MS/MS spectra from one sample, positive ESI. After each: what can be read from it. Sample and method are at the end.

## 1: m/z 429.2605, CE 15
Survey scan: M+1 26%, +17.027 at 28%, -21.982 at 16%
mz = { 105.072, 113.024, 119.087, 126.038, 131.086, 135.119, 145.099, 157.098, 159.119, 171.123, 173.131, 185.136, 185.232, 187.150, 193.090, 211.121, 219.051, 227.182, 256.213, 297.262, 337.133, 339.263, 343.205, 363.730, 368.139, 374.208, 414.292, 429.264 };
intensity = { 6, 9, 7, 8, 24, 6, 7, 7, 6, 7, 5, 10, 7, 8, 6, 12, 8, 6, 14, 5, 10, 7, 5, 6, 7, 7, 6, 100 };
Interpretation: Best ion formula, uncertain: C24H38NaO5+. It comes off at 7.2 min.

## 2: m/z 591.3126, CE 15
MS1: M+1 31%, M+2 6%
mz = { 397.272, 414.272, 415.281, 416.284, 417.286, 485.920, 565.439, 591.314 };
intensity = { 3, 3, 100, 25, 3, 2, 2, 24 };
ion = ["", "", "C24H40NaO4+", "", "", "", "", "precursor"]
Interpretation: The ion is C30H48NaO10+. This scan alone may not settle the call. (p = 0.91). It comes off at 7.4 min.

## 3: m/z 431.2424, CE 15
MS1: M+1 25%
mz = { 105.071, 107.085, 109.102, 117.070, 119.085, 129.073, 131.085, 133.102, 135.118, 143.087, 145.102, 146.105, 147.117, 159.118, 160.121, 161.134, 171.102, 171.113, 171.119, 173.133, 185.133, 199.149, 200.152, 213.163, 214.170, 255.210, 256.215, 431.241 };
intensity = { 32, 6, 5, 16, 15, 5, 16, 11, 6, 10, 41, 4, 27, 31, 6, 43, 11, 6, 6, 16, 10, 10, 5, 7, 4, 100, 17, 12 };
ion = ["C8H9+", "C8H11+", "C8H13+", "C9H9+", "C9H11+", "", "C10H11+", "C10H13+", "C10H15+", "C11H11+", "C11H13+", "", "C11H15+", "C12H15+", "", "C12H17+", "C9H15O3+", "", "", "C13H17+", "C14H17+", "C15H19+", "", "C16H21+", "", "C19H27+", "", "precursor"]
Interpretation: [M+H-2H2O]+ of C25H38O8; probably Androsterone glucuronide, CC12CCC3C(CCC4CC(OC5OC(C(=O)O)C(O)C(O)C5O)CCC43C)C1CCC2=O or a near isomer. (p = 0.80). It comes off at 7.1 min.
Candidates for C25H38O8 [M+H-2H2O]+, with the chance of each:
  Androsterone glucuronide, CC12CCC3C(CCC4CC(OC5OC(C(=O)O)C(O)C(O)C5O)CCC43C)C1CCC2=O, p=0.80
  5alpha-dihydrotestosterone 17-O-(beta-glucuronate), CC12CCC(=O)CC1CCC1C2CCC2(C)C(OC3OC(C(=O)O)C(O)C(O)C3O)CCC12, p=0.06
  other, p=0.14

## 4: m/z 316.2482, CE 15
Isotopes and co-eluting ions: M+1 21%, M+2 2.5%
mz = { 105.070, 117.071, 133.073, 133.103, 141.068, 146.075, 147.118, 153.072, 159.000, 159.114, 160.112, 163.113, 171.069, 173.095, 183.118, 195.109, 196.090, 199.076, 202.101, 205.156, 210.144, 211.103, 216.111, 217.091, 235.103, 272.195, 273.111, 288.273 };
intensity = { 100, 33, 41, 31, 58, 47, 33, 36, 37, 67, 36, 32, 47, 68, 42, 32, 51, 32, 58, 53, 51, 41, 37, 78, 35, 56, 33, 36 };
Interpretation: Best ion formula, uncertain: C17H34NO4+. This scan alone may not settle the call. Some main peaks are unassigned, so the spectrum may be mixed. It comes off at 7.0 min.

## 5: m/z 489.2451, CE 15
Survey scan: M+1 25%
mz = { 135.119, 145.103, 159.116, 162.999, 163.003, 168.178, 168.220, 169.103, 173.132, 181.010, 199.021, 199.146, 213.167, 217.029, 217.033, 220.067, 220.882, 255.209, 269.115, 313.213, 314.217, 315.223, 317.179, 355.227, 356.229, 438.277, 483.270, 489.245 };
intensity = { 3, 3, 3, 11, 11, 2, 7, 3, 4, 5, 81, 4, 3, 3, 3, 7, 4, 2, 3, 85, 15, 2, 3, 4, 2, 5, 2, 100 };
ion = ["", "", "", "", "", "", "", "", "C13H17+", "C6H6NaO5+", "C6H8NaO6+", "", "", "", "", "", "", "", "", "C19H30NaO2+", "", "", "", "", "", "", "", "precursor"]
Interpretation: [M+Na]+ of C25H38O8; probably Androsterone glucuronide, CC12CCC3C(CCC4CC(OC5OC(C(=O)O)C(O)C(O)C5O)CCC43C)C1CCC2=O or a near isomer. (p = 0.85). It comes off at 7.1 min.
Candidates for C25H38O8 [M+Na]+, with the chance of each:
  Androsterone glucuronide, CC12CCC3C(CCC4CC(OC5OC(C(=O)O)C(O)C(O)C5O)CCC43C)C1CCC2=O, p=0.85
  5alpha-dihydrotestosterone 17-O-(beta-glucuronate), CC12CCC(=O)CC1CCC1C2CCC2(C)C(OC3OC(C(=O)O)C(O)C(O)C3O)CCC12, p=0.05
  other, p=0.10

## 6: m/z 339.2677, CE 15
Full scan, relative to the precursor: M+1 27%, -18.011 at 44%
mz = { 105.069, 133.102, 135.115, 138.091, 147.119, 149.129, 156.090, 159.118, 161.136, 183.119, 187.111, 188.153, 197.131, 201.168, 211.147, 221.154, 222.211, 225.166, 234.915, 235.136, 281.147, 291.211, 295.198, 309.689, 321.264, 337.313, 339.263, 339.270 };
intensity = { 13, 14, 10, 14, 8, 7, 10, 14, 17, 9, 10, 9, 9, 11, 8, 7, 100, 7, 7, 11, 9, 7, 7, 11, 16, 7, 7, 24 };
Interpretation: The ion is C24H35O+. Possibly formed in the source. Some main peaks are unassigned, so the spectrum may be mixed. It comes off at 7.2 min.

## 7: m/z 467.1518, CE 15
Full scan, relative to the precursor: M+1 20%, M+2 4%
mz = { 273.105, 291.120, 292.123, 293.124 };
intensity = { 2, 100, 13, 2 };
ion = ["", "C14H20NaO5+", "", ""]
Interpretation: Best ion formula, uncertain: C20H28NaO11+. (p = 0.63). It comes off at 7.0 min.

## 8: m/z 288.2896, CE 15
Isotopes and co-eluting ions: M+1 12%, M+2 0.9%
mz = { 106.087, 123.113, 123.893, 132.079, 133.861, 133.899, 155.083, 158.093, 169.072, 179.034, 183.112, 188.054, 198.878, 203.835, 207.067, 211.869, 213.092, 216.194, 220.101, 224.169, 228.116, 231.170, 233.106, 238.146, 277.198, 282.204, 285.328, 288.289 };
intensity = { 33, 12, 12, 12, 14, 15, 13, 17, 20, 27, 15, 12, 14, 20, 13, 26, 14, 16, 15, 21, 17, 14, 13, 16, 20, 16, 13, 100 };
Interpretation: Best ion formula, uncertain: C17H38NO2+. Some main peaks are unassigned, so the spectrum may be mixed. It comes off at 7.4 min.

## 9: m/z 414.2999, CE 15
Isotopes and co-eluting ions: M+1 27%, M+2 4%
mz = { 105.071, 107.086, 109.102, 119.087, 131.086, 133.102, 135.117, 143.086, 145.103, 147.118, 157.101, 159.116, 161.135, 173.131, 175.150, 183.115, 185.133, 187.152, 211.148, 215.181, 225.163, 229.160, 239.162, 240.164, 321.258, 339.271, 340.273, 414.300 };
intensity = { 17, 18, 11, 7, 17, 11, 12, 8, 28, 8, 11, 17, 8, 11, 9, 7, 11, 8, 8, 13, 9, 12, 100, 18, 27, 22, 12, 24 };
ion = ["C8H9+", "C8H11+", "C8H13+", "C9H11+", "C10H11+", "C10H13+", "C10H15+", "C11H11+", "", "", "C12H13+", "C12H15+", "", "C13H17+", "", "C14H15+", "C14H17+", "", "C16H19+", "C16H23+", "C17H21+", "C16H21O+", "", "", "C24H33+ loss of C2H7NO3", "C24H35O+ loss of C2H5NO2", "", "precursor"]
Interpretation: The ion is C26H40NO3+. (p = 1.00). It comes off at 7.0 min.

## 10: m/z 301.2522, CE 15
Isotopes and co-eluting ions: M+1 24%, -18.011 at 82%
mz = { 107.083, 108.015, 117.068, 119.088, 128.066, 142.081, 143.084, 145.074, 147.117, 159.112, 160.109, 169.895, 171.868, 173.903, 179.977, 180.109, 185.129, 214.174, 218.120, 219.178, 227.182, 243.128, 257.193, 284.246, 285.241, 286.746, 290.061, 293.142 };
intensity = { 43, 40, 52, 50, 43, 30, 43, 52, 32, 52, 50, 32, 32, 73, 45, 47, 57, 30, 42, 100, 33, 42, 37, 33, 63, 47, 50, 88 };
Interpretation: Best ion formula, uncertain: C21H33O+. This scan alone may not settle the call. Some main peaks are unassigned, so the spectrum may be mixed. It comes off at 7.4 min.

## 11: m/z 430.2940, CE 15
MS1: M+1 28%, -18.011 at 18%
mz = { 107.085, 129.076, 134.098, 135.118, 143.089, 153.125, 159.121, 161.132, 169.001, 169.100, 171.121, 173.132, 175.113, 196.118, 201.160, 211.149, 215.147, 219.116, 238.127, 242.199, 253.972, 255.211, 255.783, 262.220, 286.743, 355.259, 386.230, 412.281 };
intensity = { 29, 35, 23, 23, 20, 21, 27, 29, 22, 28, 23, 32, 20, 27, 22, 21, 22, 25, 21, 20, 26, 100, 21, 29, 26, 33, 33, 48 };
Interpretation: Best ion formula, uncertain: C26H40NO4+. Some main peaks are unassigned, so the spectrum may be mixed. It comes off at 7.3 min.

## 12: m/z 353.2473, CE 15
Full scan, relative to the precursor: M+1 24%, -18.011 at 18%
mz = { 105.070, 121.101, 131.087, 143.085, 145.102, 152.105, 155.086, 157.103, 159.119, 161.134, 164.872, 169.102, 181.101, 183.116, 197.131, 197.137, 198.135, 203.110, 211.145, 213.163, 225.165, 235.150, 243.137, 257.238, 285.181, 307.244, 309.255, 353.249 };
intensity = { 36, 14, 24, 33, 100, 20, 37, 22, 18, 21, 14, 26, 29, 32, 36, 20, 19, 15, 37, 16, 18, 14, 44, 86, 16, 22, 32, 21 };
ion = ["C8H9+", "C9H13+", "C10H11+", "C11H11+", "C11H13+", "", "C12H11+", "", "", "C12H17+", "", "C13H13+", "C14H13+", "C14H15+", "C15H17+", "", "", "", "", "C16H21+", "C17H21+", "C18H19+", "C16H19O2+", "", "", "C23H31+ loss of CH2O2", "C23H33+ loss of CO2", "precursor"]
Interpretation: Best ion formula, uncertain: C24H33O2+. (p = 0.84). It comes off at 7.2 min.

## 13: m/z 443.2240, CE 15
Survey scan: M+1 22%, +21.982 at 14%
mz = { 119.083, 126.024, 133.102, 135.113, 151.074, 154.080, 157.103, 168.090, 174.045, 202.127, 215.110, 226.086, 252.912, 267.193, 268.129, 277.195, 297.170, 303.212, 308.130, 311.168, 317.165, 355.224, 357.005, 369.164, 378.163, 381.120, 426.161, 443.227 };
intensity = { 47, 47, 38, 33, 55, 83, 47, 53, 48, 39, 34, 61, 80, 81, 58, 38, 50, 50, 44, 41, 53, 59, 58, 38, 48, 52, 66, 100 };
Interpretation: Best ion formula, uncertain: C20H36NaO9+. This scan alone may not settle the call. It comes off at 7.4 min.

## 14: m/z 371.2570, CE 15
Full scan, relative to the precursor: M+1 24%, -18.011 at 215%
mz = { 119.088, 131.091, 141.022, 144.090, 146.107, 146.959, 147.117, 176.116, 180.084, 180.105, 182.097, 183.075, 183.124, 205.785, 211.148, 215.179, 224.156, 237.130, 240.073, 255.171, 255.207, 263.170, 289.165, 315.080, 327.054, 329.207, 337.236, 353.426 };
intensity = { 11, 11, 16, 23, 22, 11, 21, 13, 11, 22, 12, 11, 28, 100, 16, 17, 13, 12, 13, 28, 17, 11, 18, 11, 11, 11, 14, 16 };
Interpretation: Best ion formula, uncertain: C24H35O3+. This ion alone may not settle the call. Some main peaks are unassigned, so the spectrum may be mixed. It comes off at 7.2 min.

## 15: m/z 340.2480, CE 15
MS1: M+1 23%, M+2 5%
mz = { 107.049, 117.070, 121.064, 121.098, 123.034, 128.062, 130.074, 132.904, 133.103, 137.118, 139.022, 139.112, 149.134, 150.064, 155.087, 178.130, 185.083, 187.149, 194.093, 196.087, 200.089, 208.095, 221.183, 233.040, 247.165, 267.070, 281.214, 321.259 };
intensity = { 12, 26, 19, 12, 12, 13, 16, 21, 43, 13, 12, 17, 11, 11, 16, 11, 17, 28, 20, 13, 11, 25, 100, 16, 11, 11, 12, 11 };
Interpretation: Best ion formula, uncertain: C19H34NO4+. This scan alone may not settle the call. Some main peaks are unassigned, so the spectrum may be mixed. It comes off at 7.2 min.

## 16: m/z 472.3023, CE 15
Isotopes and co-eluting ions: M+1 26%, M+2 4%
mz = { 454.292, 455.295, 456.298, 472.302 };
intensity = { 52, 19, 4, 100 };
ion = ["C26H41NNaO4+ loss of H2O", "", "", "precursor"]
Interpretation: Best ion formula, uncertain: C26H43NNaO5+. (p = 0.56). It comes off at 7.2 min.
Candidates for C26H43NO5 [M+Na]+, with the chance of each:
  glycodeoxycholic acid, CC(CCC(=O)NCC(=O)O)C1CCC2C3CCC4CC(O)CCC4(C)C3CC(O)C12C, p=0.30
  other, p=0.70

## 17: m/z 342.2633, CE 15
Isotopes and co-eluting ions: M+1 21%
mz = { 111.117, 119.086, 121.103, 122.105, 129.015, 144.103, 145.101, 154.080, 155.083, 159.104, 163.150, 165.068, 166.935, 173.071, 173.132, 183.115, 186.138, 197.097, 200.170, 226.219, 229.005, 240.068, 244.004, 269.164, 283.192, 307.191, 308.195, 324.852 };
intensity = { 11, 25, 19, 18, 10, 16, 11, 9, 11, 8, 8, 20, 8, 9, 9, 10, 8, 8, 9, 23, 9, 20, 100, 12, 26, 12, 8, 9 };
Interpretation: Best ion formula, uncertain: C19H36NO4+. This scan alone may not settle the call. Some main peaks are unassigned, so the spectrum may be mixed. It comes off at 7.4 min.

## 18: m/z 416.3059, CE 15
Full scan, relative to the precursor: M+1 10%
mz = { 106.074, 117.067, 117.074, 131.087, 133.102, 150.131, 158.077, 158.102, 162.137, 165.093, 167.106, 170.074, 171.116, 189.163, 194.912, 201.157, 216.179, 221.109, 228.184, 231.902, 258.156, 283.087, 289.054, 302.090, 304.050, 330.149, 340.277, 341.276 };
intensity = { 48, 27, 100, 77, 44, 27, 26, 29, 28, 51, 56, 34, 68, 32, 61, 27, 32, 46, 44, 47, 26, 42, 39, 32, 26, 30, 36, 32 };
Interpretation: Losses from the precursor: C2H5NO2 to 341.276. Fragments with one fitting formula: 133.102 C10H13+. It comes off at 7.2 min.

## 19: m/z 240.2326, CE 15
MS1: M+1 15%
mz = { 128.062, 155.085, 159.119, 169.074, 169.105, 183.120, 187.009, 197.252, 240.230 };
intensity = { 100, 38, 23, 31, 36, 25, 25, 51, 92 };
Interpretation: The ion is C15H30NO+. This scan alone may not settle the call. It comes off at 7.5 min.

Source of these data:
MS platform: Waters SYNAPT G2-S
